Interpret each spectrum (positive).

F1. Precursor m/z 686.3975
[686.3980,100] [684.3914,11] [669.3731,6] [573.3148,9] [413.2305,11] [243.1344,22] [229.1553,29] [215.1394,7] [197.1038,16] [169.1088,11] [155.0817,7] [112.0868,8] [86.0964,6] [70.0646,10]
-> Ion C33H52N9O7+, likely [M+H]+ of C33H51N9O7; structure open. Observed at 284 s.
Assigned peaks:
  m/z 70.0646 C4H8N+
  m/z 86.0964 C5H12N+
  m/z 112.0868 C5H10N3+
  m/z 155.0817 C7H11N2O2+
  m/z 169.1088 C7H13N4O+
  m/z 197.1038 C8H13N4O2+
  m/z 215.1394 C10H19N2O3+
  m/z 229.1553 C11H21N2O3+
  m/z 573.3148 C27H41N8O6+
  m/z 669.3731 C33H49N8O7+
Candidates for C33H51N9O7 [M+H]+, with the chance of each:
  CCC(C)C(NC(=O)C1CCCN1C(=O)C(Cc1ccccc1)NC(=O)C1CCCN1C(=O)CNC(=O)C(N)CCCNC(=N)N)C(=O)O (47%)
  something else (53%)

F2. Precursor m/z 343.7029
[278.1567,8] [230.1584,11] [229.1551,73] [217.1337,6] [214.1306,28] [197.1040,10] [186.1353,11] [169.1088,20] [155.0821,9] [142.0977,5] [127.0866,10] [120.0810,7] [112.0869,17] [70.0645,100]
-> Fragments with one fitting formula: 142.0977 C6H12N3O+, 127.0866 C6H11N2O+, 120.0810 C8H10N+, 112.0869 C5H10N3+. Observed at 285 s.

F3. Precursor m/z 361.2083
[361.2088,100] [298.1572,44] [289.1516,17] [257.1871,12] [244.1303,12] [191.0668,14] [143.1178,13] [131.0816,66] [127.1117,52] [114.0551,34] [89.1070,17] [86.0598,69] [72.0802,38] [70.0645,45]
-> Best ion formula, uncertain: C15H29N4O6+. This spectrum alone may not be enough to confirm it. Observed at 285 s.
Assigned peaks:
  m/z 70.0645 C4H8N+
  m/z 72.0802 C4H10N+
  m/z 86.0598 C4H8NO+
  m/z 89.1070 C4H13N2+
  m/z 114.0551 C5H8NO2+
  m/z 127.1117 C8H15O+
  m/z 131.0816 C5H11N2O2+
  m/z 143.1178 C7H15N2O+
  m/z 191.0668 C6H11N2O5+
  m/z 361.2088 C15H29N4O6+ precursor
Candidates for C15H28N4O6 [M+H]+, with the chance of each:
  Lys-Val-Asp, CC(C)C(NC(=O)C(N)CCCCN)C(=O)NC(CC(=O)O)C(=O)O (11%)
  something else (89%)

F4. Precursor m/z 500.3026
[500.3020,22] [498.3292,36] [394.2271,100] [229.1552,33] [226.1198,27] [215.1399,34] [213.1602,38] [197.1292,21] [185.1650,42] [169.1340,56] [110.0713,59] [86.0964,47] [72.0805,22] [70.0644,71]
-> Fragments with one fitting formula: 110.0713 C5H8N3+, 86.0964 C5H12N+, 72.0805 C4H10N+. Possible markers: 110.0713 (histidine immonium), 86.0964 (leucine or isoleucine immonium). Observed at 285 s.

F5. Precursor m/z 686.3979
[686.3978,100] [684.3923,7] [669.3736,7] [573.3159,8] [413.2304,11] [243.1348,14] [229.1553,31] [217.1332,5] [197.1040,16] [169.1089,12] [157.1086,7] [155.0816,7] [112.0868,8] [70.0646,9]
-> Tentatively CCC(C)C(NC(=O)C1CCCN1C(=O)C(Cc1ccccc1)NC(=O)C1CCCN1C(=O)CNC(=O)C(N)CCCNC(=N)N)C(=O)O or a related isomer (C33H51N9O7, [M+H]+). Class: Polypeptides. Observed at 285 s.
Assigned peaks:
  m/z 70.0646 C4H8N+
  m/z 112.0868 C5H10N3+
  m/z 155.0816 C7H11N2O2+
  m/z 157.1086 C6H13N4O+
  m/z 169.1089 C7H13N4O+
  m/z 197.1040 C8H13N4O2+
  m/z 217.1332 C13H17N2O+
  m/z 229.1553 C11H21N2O3+
  m/z 413.2304 C21H29N6O3+
  m/z 669.3736 C33H49N8O7+
Candidates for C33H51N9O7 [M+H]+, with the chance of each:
  CCC(C)C(NC(=O)C1CCCN1C(=O)C(Cc1ccccc1)NC(=O)C1CCCN1C(=O)CNC(=O)C(N)CCCNC(=N)N)C(=O)O (69%)
  something else (31%)

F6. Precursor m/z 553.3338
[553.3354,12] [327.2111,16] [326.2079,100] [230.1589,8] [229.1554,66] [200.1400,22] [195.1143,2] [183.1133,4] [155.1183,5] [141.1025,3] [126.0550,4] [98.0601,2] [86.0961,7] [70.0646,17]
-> Tentatively CCC(C)C(NC(=O)C(N)CC(N)=O)C(=O)N1CCCC1C(=O)N1CCCC1C(=O)NC(CC(C)C)C(=O)O or a related isomer (C26H44N6O7, [M+H]+). Class: Polypeptides. Observed at 286 s.
Assigned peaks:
  m/z 70.0646 C4H8N+
  m/z 86.0961 C5H12N+
  m/z 126.0550 C6H8NO2+
  m/z 155.1183 C8H15N2O+
  m/z 183.1133 C9H15N2O2+
  m/z 200.1400 C9H18N3O2+
  m/z 229.1554 C11H21N2O3+
  m/z 326.2079 C16H28N3O4+
  m/z 553.3354 C26H45N6O7+ precursor
Candidates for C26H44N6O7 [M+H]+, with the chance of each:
  CCC(C)C(NC(=O)C(N)CC(N)=O)C(=O)N1CCCC1C(=O)N1CCCC1C(=O)NC(CC(C)C)C(=O)O (30%)
  CCC(C)C(NC(=O)C1CCCN1C(=O)C1CCCN1C(=O)C(NC(=O)C(N)CC(N)=O)C(C)CC)C(=O)O (in silico) (10%)
  something else (60%)

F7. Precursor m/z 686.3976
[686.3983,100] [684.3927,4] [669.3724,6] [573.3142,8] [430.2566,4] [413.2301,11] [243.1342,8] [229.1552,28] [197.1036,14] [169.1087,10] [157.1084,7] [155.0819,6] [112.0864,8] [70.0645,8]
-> Tentatively CCC(C)C(NC(=O)C1CCCN1C(=O)C(Cc1ccccc1)NC(=O)C1CCCN1C(=O)CNC(=O)C(N)CCCNC(=N)N)C(=O)O or a related isomer (C33H51N9O7, [M+H]+). Class: Polypeptides. Observed at 286 s.
Assigned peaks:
  m/z 70.0645 C4H8N+
  m/z 112.0864 C5H10N3+
  m/z 155.0819 C7H11N2O2+
  m/z 157.1084 C6H13N4O+
  m/z 169.1087 C7H13N4O+
  m/z 197.1036 C8H13N4O2+
  m/z 229.1552 C11H21N2O3+
  m/z 413.2301 C21H29N6O3+
  m/z 430.2566 C21H32N7O3+
  m/z 573.3142 C27H41N8O6+
  m/z 669.3724 C33H49N8O7+
Candidates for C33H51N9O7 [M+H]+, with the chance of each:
  CCC(C)C(NC(=O)C1CCCN1C(=O)C(Cc1ccccc1)NC(=O)C1CCCN1C(=O)CNC(=O)C(N)CCCNC(=N)N)C(=O)O (69%)
  something else (31%)

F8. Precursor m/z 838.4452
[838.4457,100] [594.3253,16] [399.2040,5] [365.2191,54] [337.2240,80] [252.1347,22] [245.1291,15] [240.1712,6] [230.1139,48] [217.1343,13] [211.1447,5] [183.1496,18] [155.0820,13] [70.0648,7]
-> Ion C41H60N9O10+, likely [M+H]+ of C41H59N9O10; structure open. Class: Peptidomimetics. Observed at 287 s.
Assigned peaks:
  m/z 70.0648 C4H8N+
  m/z 155.0820 C7H11N2O2+
  m/z 183.1496 C10H19N2O+
  m/z 211.1447 C11H19N2O2+
  m/z 217.1343 C13H17N2O+
  m/z 240.1712 C12H22N3O2+
  m/z 245.1291 C14H17N2O2+
  m/z 252.1347 C12H18N3O3+
  m/z 337.2240 C17H29N4O3+
  m/z 399.2040 C22H23N8+
  m/z 594.3253 C27H44N7O8+
  m/z 838.4457 C41H60N9O10+ precursor
Candidates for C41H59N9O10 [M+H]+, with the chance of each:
  CCC(C)C(NC(=O)C1CCCN1C(=O)CNC(=O)C1CCCN1C(=O)C(Cc1ccccc1)NC(=O)C1CCCN1)C(=O)N1CCCC1C(=O)NC(CC(N)=O)C(=O)O (43%)
  CC(C)CC(NC(=O)C1CCCN1C(=O)CNC(=O)C1CCCN1C(=O)C(Cc1ccccc1)NC(=O)C1CCCN1)C(=O)N1CCCC1C(=O)NC(CC(N)=O)C(=O)O (in silico) (3%)
  something else (54%)

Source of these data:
Organism or sample type: Burkholderia dolosa
MS platform: impact II
Preparation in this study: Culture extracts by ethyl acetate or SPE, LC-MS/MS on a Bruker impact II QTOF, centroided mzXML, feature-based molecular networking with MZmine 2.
Time: 24 h
Medium: LB
Strain: AU0158
Treatment: untreated control
Extract: solid-phase extraction
Project: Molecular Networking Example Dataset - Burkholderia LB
